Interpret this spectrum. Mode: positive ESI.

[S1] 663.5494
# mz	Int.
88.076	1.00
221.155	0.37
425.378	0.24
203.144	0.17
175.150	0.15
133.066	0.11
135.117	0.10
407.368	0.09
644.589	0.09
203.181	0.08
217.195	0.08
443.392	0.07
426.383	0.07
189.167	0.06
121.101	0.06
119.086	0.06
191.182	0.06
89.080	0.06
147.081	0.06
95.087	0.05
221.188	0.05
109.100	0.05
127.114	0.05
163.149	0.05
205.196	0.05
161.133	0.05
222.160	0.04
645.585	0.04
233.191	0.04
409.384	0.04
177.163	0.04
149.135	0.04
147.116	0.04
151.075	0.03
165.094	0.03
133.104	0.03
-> Fragments with one fitting formula: 135.117 C10H15+, 88.076 C4H10NO+. It comes off at 18.1 min.

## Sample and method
Sample origin: Euphorbia amygdaloides
Instrument: Maxis II q-TOF
Study design: Untargeted LC-MS/MS profiling of various Euphorbia species and plant parts (stems, trunks, pools) with QC and solvent blank runs. The design compares species, with no intervention.
Preparation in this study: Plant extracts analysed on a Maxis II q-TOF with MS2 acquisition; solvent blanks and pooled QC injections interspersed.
Sample metadata: material: stem
Study: Various plant parts
Tags: Euphorbia, LC-MS
Accession: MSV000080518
